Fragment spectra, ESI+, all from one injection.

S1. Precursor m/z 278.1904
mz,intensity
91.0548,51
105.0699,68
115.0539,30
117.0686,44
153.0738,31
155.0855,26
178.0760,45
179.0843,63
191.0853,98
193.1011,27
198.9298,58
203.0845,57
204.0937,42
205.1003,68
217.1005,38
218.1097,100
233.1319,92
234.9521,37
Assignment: Ion formula C20H24N+; adduct and structure open. A better scan would help confirm this. tR 0.5 min.

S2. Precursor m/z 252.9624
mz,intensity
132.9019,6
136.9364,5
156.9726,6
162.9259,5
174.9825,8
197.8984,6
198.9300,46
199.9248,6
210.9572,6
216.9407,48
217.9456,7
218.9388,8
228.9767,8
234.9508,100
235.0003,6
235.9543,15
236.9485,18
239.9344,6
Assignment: Likely inorganic or metal-containing ion. (p = 0.65). tR 0.7 min.

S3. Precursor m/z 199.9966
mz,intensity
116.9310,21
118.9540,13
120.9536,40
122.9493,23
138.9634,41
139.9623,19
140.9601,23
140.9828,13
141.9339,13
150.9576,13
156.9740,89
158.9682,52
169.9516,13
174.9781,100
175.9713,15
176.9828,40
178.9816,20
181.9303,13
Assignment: Likely inorganic or metal-containing ion. (p = 0.65). tR 0.7 min.

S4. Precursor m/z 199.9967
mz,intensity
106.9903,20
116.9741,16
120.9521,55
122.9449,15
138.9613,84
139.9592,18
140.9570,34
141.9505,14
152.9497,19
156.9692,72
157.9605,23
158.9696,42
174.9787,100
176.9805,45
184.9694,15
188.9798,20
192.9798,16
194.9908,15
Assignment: Likely inorganic or metal-containing ion. (p = 0.65). tR 0.8 min.

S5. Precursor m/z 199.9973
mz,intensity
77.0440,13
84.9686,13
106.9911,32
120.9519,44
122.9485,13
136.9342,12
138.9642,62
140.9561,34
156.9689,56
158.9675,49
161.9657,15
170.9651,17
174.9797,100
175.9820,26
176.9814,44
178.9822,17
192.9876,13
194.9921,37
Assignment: Likely inorganic or metal-containing ion. (p = 0.65). tR 1.0 min.

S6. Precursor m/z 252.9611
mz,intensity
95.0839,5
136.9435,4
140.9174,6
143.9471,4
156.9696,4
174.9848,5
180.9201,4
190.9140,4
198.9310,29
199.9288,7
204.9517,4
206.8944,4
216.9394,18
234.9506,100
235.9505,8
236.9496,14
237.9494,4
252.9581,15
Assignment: Likely inorganic or metal-containing ion. (p = 0.80). tR 1.2 min.

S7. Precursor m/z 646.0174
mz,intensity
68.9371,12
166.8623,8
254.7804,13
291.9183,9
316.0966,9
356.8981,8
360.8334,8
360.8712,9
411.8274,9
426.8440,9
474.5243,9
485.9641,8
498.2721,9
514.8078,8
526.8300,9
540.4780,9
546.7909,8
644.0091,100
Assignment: Likely inorganic or metal-containing ion. (p = 0.65). tR 1.4 min.

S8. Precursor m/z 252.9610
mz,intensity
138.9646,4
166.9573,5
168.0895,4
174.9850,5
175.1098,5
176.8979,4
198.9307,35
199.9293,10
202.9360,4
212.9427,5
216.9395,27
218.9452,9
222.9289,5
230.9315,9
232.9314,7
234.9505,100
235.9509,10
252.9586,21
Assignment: Likely inorganic or metal-containing ion. (p = 0.65). tR 1.7 min.

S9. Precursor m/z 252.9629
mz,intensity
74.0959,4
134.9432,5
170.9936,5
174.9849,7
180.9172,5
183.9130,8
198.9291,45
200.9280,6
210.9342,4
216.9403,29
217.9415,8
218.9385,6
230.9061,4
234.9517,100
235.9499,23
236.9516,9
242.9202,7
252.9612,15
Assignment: Likely inorganic or metal-containing ion. (p = 0.80). tR 1.7 min.

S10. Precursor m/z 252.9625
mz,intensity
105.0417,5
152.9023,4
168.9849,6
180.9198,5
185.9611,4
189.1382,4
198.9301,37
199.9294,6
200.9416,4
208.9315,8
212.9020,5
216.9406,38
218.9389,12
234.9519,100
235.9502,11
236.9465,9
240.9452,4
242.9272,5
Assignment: Likely inorganic or metal-containing ion. (p = 0.80). tR 1.8 min.

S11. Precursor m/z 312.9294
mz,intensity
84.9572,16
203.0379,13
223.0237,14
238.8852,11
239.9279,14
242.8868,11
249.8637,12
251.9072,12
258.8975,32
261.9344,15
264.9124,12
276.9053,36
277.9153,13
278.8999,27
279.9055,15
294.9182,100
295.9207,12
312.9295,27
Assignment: Likely inorganic or metal-containing ion. (p = 0.65). tR 2.1 min.

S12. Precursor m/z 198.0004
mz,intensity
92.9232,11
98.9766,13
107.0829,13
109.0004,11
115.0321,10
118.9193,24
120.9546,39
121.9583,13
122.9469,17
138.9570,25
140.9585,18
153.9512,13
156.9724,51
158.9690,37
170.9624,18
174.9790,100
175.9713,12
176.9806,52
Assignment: Likely inorganic or metal-containing ion. (p = 0.65). tR 2.1 min.

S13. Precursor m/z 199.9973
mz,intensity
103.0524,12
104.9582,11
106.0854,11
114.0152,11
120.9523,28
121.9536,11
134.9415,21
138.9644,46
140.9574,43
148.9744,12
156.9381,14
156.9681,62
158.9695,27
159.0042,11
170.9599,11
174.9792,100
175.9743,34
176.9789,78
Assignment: Likely inorganic or metal-containing ion. (p = 0.65). tR 2.2 min.

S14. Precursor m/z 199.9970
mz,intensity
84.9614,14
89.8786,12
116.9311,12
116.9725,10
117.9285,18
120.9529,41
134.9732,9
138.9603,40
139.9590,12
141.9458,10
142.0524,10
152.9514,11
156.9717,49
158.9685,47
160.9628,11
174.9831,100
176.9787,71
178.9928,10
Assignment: Likely inorganic or metal-containing ion. (p = 0.65). tR 2.2 min.

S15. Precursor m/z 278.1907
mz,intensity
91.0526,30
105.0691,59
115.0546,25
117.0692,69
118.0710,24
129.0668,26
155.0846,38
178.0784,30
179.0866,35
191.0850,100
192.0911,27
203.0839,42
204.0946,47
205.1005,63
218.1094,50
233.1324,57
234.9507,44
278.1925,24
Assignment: Ion formula C20H24N+; adduct and structure open. A better scan would help confirm this. tR 2.2 min.

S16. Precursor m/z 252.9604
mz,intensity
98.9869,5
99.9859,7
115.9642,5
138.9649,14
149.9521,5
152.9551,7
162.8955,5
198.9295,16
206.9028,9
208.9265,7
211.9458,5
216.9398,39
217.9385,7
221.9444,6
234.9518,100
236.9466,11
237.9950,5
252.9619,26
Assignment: Likely inorganic or metal-containing ion. (p = 0.65). tR 2.3 min.

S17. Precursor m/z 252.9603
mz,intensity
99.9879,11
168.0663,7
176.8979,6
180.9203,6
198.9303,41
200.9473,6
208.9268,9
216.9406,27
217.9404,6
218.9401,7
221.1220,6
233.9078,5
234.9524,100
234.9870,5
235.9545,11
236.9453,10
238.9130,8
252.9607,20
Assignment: Likely inorganic or metal-containing ion. (p = 0.65). tR 2.4 min.

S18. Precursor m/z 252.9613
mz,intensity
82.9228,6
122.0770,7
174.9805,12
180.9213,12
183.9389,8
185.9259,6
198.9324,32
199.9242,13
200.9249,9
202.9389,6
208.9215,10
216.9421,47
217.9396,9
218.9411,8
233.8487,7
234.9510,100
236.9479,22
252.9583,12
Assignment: Likely inorganic or metal-containing ion. (p = 0.65). tR 2.4 min.

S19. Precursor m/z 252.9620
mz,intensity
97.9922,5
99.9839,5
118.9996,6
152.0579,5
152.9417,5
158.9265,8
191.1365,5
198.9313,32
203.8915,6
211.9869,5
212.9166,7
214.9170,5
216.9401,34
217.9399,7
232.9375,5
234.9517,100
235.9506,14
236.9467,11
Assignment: Likely inorganic or metal-containing ion. (p = 0.65). tR 2.5 min.

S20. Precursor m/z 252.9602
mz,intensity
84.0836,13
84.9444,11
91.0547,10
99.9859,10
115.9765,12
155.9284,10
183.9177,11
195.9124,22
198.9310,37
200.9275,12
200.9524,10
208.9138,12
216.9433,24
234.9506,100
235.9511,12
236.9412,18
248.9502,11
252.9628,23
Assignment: Likely inorganic or metal-containing ion. (p = 0.65). tR 3.2 min.

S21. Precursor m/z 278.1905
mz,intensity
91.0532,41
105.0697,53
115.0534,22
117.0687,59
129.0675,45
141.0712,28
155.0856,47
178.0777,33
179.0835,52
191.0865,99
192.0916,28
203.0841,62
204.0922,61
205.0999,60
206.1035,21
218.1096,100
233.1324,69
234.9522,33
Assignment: Ion formula C20H24N+; adduct and structure open. A better scan would help confirm this. tR 3.3 min.

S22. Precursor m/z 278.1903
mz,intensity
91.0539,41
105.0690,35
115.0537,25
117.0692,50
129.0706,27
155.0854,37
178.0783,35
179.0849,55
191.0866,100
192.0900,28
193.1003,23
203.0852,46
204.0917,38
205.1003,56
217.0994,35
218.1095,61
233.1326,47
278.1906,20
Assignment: Ion formula C20H24N+; adduct and structure open. tR 3.8 min.

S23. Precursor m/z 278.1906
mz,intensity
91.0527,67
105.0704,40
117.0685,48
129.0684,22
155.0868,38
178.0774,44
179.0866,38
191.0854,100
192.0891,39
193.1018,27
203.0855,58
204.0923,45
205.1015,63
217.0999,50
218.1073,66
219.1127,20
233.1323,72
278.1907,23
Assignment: Ion formula C20H24N+; adduct and structure open. A better scan would help confirm this. tR 4.9 min.

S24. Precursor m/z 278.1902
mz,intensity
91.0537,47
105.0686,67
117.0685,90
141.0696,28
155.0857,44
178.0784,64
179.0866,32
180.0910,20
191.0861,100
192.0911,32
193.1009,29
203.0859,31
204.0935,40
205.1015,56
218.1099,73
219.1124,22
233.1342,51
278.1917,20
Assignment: Ion formula C20H24N+; adduct and structure open. A better scan would help confirm this. tR 5.4 min.

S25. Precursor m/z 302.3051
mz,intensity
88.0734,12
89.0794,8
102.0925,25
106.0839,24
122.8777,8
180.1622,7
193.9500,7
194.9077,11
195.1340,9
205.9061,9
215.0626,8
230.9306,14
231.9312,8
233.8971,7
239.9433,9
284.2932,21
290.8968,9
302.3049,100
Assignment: Ion formula C18H40NO2+; adduct and structure open. tR 5.9 min.

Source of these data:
Instrument: maXis
Study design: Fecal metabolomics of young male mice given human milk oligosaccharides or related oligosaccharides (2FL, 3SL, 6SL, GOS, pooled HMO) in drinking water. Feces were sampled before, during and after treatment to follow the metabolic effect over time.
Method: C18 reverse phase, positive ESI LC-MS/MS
Run type: blank
Accession: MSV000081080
